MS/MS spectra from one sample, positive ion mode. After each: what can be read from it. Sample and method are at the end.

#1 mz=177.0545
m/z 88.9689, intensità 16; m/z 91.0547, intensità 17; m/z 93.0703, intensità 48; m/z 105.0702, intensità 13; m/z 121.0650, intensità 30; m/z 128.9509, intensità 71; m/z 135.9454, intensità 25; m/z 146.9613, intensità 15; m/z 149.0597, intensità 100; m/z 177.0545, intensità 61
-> Ion formula probably C10H9O3+. Retention 1.0 min.
Assigned peaks: 91.0547 = C7H7+; 93.0703 = C7H9+; 105.0702 = C8H9+; 121.0650 = C8H9O+; 149.0597 = C9H9O2+; 177.0545 = precursor

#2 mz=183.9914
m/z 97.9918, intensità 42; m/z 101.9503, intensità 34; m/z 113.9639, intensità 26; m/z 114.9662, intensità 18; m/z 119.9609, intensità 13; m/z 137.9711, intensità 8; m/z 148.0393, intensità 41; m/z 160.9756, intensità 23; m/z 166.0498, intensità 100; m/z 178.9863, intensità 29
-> Likely inorganic or metal-containing ion. This scan alone may not settle the call. Retention 0.9 min.

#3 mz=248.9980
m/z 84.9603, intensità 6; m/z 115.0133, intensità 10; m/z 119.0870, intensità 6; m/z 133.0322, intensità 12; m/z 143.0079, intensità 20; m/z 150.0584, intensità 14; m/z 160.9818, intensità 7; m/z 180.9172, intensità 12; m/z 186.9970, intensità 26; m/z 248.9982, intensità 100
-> Likely inorganic or metal-containing ion. This scan alone may not settle the call. Retention 1.0 min.

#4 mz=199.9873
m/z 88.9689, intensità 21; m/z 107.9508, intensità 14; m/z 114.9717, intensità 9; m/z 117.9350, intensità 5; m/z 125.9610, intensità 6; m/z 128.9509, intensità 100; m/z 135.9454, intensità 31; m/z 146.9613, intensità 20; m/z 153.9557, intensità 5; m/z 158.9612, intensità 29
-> Likely inorganic or metal-containing ion. Retention 0.4 min.

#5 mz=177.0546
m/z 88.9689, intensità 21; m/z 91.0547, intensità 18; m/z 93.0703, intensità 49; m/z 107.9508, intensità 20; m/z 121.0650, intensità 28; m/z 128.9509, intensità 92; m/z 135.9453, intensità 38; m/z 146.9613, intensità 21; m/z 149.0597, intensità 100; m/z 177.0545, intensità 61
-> Ion formula probably C10H9O3+. Retention 0.5 min.

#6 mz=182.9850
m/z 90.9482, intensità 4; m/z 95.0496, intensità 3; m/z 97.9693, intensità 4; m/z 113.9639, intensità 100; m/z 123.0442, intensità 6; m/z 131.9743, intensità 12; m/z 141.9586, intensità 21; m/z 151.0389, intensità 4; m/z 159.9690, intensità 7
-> Likely inorganic or metal-containing ion. Retention 0.4 min.

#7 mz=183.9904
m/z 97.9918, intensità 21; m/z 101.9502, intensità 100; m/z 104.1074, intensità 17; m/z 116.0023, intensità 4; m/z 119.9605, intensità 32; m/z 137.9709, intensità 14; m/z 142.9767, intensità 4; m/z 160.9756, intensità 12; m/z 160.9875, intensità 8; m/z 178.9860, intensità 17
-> Likely inorganic or metal-containing ion. Retention 0.7 min.

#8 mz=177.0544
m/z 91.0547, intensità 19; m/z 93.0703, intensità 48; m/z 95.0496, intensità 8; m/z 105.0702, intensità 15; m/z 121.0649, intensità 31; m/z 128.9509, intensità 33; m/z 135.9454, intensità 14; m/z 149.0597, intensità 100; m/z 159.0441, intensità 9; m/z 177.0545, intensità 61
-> Ion formula probably C10H9O3+. Retention 0.9 min.
Assigned peaks: 91.0547 = C7H7+; 93.0703 = C7H9+; 95.0496 = C6H7O+; 105.0702 = C8H9+; 121.0649 = C8H9O+; 149.0597 = C9H9O2+; 159.0441 = C10H7O2+; 177.0545 = precursor

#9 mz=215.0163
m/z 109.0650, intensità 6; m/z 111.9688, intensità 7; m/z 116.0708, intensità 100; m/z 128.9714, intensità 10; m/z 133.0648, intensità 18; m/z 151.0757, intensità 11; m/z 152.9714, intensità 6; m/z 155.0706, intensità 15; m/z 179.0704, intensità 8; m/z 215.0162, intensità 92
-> Ion formula probably C6H8NaO7+. This scan alone may not settle the call. Much of the strong signal is not assigned to this ion. Retention 0.9 min.

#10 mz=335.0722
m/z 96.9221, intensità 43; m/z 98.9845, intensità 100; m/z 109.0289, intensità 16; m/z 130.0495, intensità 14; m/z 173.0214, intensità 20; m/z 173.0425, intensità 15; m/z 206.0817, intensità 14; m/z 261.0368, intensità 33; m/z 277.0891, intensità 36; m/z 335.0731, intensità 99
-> Likely formula C9H19O11P ([M+H]+, ion C9H20O11P+). This scan alone may not settle the call. Retention 0.7 min.
Ranked candidates for C9H19O11P [M+H]+: Glycerylphosphoinositol, O=P(O)(OCC(O)CO)OC1C(O)C(O)C(O)C(O)C1O 0.28; O=P(O)(OCC(O)CO)OC1OC(CO)C(O)C(O)C1O 0.03; none of these 0.69
Assigned peaks: 98.9845 = H4O4P+; 109.0289 = C6H5O2+; 173.0214 = C3H10O6P+; 261.0368 = C6H14O9P+; 335.0731 = precursor

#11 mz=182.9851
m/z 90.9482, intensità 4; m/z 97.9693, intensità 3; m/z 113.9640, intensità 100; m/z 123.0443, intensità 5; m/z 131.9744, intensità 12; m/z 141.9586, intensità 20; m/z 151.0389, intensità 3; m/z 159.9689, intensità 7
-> Likely inorganic or metal-containing ion. Retention 0.5 min.

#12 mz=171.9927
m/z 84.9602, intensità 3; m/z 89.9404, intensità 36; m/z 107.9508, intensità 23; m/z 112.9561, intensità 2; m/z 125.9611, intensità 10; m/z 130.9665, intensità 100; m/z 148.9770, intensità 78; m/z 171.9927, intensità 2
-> Likely inorganic or metal-containing ion. Retention 0.5 min.

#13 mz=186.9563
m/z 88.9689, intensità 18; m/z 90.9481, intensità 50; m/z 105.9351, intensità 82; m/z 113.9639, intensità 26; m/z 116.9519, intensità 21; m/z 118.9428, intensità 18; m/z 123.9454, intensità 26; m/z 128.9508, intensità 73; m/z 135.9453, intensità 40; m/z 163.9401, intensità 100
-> Likely inorganic or metal-containing ion. Retention 0.5 min.

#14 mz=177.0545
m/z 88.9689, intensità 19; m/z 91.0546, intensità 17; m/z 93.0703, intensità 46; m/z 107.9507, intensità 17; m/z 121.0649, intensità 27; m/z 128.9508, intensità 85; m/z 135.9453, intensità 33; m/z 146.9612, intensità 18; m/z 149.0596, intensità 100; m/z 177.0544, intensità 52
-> Ion formula probably C10H9O3+. Retention 0.4 min.
Assigned peaks: 91.0546 = C7H7+; 93.0703 = C7H9+; 121.0649 = C8H9O+; 149.0596 = C9H9O2+; 177.0544 = precursor

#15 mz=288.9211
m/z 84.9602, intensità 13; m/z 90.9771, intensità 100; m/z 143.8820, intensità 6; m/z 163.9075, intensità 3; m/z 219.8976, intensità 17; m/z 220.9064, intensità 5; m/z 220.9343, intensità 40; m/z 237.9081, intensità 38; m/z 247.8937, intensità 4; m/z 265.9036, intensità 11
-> Likely inorganic or metal-containing ion. Retention 0.4 min.

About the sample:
Source: Stachytarpheta cayennensis
Acquired on: Q Exactive
Latitude and longitude as deposited: 21.63 N, 158.04 W
Extract: methanol-water (4:1)
Material: plant
Method: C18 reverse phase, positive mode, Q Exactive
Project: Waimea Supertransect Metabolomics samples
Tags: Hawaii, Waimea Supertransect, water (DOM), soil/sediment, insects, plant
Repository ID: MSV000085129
